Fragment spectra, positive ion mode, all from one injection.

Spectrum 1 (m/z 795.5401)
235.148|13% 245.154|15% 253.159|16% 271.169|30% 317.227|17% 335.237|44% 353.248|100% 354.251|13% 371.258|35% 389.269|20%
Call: Ion formula probably C48H75O9+. This ion alone may not settle the call. Elutes at 277 s.

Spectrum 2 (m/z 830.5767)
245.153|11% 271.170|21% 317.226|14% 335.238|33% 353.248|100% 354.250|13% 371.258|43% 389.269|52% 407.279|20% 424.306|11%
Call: Ion formula probably C48H80NO10+. This ion alone may not settle the call. Elutes at 278 s.

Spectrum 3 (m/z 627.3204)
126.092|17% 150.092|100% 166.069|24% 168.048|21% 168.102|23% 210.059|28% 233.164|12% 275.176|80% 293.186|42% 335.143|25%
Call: Ion formula probably C33H47N4O6S+. Elutes at 278 s.

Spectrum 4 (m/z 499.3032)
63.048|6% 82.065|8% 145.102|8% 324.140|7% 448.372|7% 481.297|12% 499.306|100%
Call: Ion formula probably C28H44NaO6+. A better scan would help confirm this. Elutes at 279 s.

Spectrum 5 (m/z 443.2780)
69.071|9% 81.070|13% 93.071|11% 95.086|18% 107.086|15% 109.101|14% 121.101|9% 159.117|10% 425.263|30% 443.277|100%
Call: By mass alone: 109.101 C8H13+, 107.086 C8H11+, 95.086 C7H11+. No formula scored well. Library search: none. Elutes at 280 s.

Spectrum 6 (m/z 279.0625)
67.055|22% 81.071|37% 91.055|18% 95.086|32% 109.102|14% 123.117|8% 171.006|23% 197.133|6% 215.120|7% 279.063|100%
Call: By mass alone: 123.117 C9H15+, 109.102 C8H13+, 95.086 C7H11+. No formula scored well. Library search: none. Elutes at 281 s.

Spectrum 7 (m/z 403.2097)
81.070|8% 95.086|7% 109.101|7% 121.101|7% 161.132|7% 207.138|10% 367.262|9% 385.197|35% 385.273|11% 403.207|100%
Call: By mass alone: 161.132 C12H17+, 109.101 C8H13+, 81.070 C6H9+. No formula scored well. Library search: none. Elutes at 282 s.

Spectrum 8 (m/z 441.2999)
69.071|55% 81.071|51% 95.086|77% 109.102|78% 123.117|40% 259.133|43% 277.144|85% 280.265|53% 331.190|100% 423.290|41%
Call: Mass differences fit H2O to 423.290. Ion formula probably C28H41O4+. Elutes at 285 s.

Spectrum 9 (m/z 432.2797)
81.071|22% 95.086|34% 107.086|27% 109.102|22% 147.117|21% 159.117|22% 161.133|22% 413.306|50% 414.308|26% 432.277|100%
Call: C24H40NaO5+; most likely C24H40O5 as [M+Na]+. No structure assigned. What was isolated is the M+1 isotope of that ion. Elutes at 288 s.

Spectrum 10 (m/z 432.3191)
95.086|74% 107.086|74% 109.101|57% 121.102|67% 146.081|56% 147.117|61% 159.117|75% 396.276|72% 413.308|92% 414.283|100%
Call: Ion formula probably C27H43O4+. What was isolated is the M+1 isotope of that ion. Elutes at 289 s.

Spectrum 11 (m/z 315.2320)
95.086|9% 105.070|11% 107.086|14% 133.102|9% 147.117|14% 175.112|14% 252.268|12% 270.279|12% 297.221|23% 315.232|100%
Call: Composition C21H31O2+; not identified further. Likely class: Steroids and steroid derivatives. Elutes at 289 s.
Candidates, with the chance of each: Alfaxalone, CC(=O)C1CCC2C3CCC4CC(O)CCC4(C)C3C(=O)CC12C as [M+H-H2O]+ 0.28; 16-Dehydropregnenolone, CC(=O)C1=CCC2C3CC=C4CC(O)CCC4(C)C3CCC12C as [M+H]+ 0.09; 17alpha-hydroxypregnenolone, CC(=O)C1(O)CCC2C3CC=C4CC(O)CCC4(C)C3CCC21C as [M+H-H2O]+ 0.09; CC(=O)C1=CCC2C3CCC4CCCCC4(C)C3C(=O)CC12C as [M+H]+ 0.08; not listed 0.46

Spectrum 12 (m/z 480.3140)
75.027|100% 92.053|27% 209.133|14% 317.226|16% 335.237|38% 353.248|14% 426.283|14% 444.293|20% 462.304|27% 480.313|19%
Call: Mass differences fit H2O to 462.304, 2 H2O to 444.293, 3 H2O to 426.283. Tentatively CSCCNC(=O)CCC(C)C1CCC2C3C(=O)CC4CC(O)CCC4(C)C3CC(O)C12C or a related isomer (C27H45NO4S, [M+H]+). Likely class: Steroids and steroid derivatives. Elutes at 290 s.
Candidates for C27H45NO4S [M+H]+, with the chance of each: CSCCNC(=O)CCC(C)C1CCC2C3C(=O)CC4CC(O)CCC4(C)C3CC(O)C12C 0.32; not listed 0.68

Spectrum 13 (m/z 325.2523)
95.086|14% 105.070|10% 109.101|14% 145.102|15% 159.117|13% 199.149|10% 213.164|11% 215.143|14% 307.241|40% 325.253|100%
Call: Mass differences fit H2O to 307.241. Composition C23H33O+; not identified further. Elutes at 290 s.
Candidates, with the chance of each: CC12CCC(O)CC1=CCC1C2CCC2(C)C1CC1CCCC(=O)C12 as [M+H-H2O]+ 0.06; CC12CCC(O)CC1CCC1C2CCC23CC4CC4C(=O)C2CCC13 as [M+H-H2O]+ 0.05; CC12CCC3C(C(=O)CC4CC(O)CCC43C)C1CCC2CCCC=O as [M+H-2H2O]+ 0.03; not listed 0.86

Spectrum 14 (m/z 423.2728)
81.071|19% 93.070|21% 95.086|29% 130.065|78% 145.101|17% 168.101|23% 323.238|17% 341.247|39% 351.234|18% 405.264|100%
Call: Mass differences fit H2O to 405.264. C24H39O6+; most likely C24H38O6 as [M+H]+. No structure assigned. A better scan would help confirm this. Elutes at 292 s.

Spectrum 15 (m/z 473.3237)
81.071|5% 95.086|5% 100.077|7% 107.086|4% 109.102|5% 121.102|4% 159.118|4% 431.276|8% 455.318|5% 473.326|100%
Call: Ion formula probably C27H46NaO5+. Elutes at 292 s.

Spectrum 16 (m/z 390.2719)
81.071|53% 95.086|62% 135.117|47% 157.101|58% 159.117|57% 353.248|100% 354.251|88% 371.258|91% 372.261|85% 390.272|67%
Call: Mass differences fit H2O to 372.261, 2 H2O to 354.251. Tentatively 3,6-Diketocholanic acid, CC(CCC(=O)O)C1CCC2C3CC(=O)C4CC(=O)CCC4(C)C3CCC12C or a related isomer (C24H36O4, [M+H]+). Likely class: Steroids and steroid derivatives. What was isolated is the M+1 isotope of that ion. Elutes at 293 s.

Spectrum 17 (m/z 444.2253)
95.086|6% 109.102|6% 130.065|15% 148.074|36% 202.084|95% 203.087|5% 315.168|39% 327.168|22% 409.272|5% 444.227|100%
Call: Ion formula probably C25H31N3NaO3+. A better scan would help confirm this. Elutes at 293 s.

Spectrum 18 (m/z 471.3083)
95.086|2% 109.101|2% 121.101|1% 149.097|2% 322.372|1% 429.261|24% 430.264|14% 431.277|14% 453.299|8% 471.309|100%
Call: Mass differences fit H2O to 453.299, C3H6 to 429.261. Ion formula probably C27H44NaO5+. A better scan would help confirm this. Elutes at 295 s.

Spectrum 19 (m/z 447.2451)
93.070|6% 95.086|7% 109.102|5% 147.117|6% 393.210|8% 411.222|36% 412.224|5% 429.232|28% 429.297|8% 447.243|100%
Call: By mass alone: 147.117 C11H15+, 95.086 C7H11+, 93.070 C7H9+. No formula scored well. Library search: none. Elutes at 297 s.

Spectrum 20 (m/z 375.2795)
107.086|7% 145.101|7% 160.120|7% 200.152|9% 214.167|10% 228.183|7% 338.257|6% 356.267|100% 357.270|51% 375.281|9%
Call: Mass differences fit H2O to 357.270. By mass alone: 145.101 C11H13+, 107.086 C8H11+. No formula scored well. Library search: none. Elutes at 299 s.

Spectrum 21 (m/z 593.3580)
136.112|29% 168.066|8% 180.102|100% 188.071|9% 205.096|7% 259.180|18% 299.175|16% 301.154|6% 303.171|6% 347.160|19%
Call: Ion formula probably C35H49N2O6+. Elutes at 301 s.

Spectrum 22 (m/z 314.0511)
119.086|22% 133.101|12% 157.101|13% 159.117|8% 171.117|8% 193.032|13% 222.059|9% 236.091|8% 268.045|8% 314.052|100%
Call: Mass differences fit CH2O2 to 268.045. Ion formula probably C13H16NO4S2+. A better scan would help confirm this. Elutes at 302 s.
Candidates for C13H15NO4S2 [M+H]+, with the chance of each: Rentiapril, O=C(O)C1CSC(c2ccccc2O)N1C(=O)CCS 0.18; not listed 0.82

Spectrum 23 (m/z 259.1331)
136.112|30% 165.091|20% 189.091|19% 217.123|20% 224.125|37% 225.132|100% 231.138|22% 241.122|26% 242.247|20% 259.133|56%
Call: Mass differences fit H2O to 241.122, CO to 231.138, C2H2O to 217.123. Ion formula probably C16H19O3+. Elutes at 302 s.

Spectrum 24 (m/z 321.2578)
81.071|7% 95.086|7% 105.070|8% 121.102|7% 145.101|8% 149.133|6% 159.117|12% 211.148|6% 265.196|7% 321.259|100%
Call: Mass differences fit C4H8 to 265.196. Ion formula probably C24H33+. A better scan would help confirm this. Elutes at 303 s.
Candidates for C24H36O2 [M+H-2H2O]+, with the chance of each: CC12CCC(O)CC1=CC(O)C1C2CCC2(C)C(C3=CCCC3)CCC12 0.26; CC#CC(C)(O)C1CCC2C3CC=C4CC(O)CCC4(C)C3CCC21C 0.05; CC12CCC(C3=CCCC3)CC1=CC(O)C1C2CCC2(C)C(O)CCC12 0.05; C=CCC1(O)CC2C3CC=C4CC(O)CCC4(C)C3CCC2(C)C1=CC 0.03; not listed 0.61

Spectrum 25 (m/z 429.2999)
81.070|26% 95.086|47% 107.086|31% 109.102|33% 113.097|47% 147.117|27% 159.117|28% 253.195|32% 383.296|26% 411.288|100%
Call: Mass differences fit CH2O2 to 383.296. Composition C27H41O4+; not identified further. Elutes at 304 s.

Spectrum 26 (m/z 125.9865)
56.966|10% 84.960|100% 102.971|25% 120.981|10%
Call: Likely calcium adduct ion: CaC3H4NO2+. Elutes at 304 s.

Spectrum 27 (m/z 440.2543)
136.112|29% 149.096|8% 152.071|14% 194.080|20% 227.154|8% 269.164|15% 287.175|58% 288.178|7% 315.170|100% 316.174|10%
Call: Ion formula probably C25H34N3O4+. This ion alone may not settle the call. Elutes at 304 s.

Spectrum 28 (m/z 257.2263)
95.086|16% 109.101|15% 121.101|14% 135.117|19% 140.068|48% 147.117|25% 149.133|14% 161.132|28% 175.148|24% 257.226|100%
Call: Composition C19H29+; not identified further. Elutes at 305 s.
Candidates, with the chance of each: Androstane-3,17-diol, CC12CCC3C(CCC4CC(O)CCC43C)C1CCC2O as [M+H-2H2O]+ 0.17; CC12CCCC1C1CC=C3CC(O)CCC3(C)C1CC2 as [M+H-H2O]+ 0.09; CC12CCCC=C1CCC1C2CCC2(C)C(O)CCC12 as [M+H-H2O]+ 0.09; not listed 0.65

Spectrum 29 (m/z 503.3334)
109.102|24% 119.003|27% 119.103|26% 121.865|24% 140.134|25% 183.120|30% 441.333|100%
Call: Ion formula probably C28H48NaO6+. A better scan would help confirm this. Elutes at 306 s.

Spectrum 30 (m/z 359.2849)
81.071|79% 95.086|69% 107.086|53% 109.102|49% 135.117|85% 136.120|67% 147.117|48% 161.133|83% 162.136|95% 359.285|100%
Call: By mass alone: 135.117 C10H15+, 95.086 C7H11+, 81.071 C6H9+. No formula scored well. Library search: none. Elutes at 307 s.

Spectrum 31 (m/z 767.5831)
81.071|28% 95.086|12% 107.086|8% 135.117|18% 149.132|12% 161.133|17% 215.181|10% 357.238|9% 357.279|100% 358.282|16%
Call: Tentatively CC(CCC(=O)OC1CCC2(C)C(CCC3C2CC(O)C2(C)C(C(C)CCC(=O)O)CCC32)C1)C1CCC2C3CCC4CC(O)CCC4(C)C3CC(O)C12C or a related isomer (C48H78O7, [M+H]+). Likely class: Steroids and steroid derivatives. Elutes at 309 s.

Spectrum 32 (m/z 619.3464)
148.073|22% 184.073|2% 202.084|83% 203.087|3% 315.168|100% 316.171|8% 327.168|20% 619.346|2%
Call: Likely Stercobilinogen, CCC1C(=O)NC(Cc2[nH]c(Cc3[nH]c(CC4NC(=O)C(C)C4CC)c(C)c3CCC(=O)O)c(CCC(=O)O)c2C)C1C (C33H48N4O6, [M+Na]+). Elutes at 309 s.
Candidates for C33H48N4O6 [M+Na]+, with the chance of each: Stercobilinogen, CCC1C(=O)NC(Cc2[nH]c(Cc3[nH]c(CC4NC(=O)C(C)C4CC)c(C)c3CCC(=O)O)c(CCC(=O)O)c2C)C1C 0.77; not listed 0.23

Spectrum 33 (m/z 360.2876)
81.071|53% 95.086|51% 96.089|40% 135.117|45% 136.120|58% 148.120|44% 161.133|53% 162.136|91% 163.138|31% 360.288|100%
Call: By mass alone: 135.117 C10H15+, 95.086 C7H11+, 81.071 C6H9+. No formula scored well. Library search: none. Elutes at 310 s.

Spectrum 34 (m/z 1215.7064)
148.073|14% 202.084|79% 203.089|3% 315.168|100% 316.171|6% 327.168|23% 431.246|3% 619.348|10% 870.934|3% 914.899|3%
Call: Ion formula probably C66H96N8NaO12+. Likely class: Tetrapyrroles and derivatives. Elutes at 311 s.
Candidates for C33H48N4O6 [2M+Na]+, with the chance of each: Stercobilinogen, CCC1C(=O)NC(Cc2[nH]c(Cc3[nH]c(CC4NC(=O)C(C)C4CC)c(C)c3CCC(=O)O)c(CCC(=O)O)c2C)C1C 0.30; not listed 0.70

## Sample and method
Source: Rattus norvegicus
MS platform: Q Exactive
Study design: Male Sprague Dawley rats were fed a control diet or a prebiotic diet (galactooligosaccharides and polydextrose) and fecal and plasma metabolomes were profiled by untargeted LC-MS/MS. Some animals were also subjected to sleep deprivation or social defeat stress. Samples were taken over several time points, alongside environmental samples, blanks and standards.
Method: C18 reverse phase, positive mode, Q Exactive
Latitude and longitude as deposited: 42.06 N, 87.67 W
Sleep: sleep deprivation
Material: feces
Treatment: prebiotic diet (GOS and polydextrose)
Time: time point 4
Extract: methanol-water methanol-water (1:1)
Strain: Sprague Dawley
Project: ONR Primary - Stool and Plasma
Tags: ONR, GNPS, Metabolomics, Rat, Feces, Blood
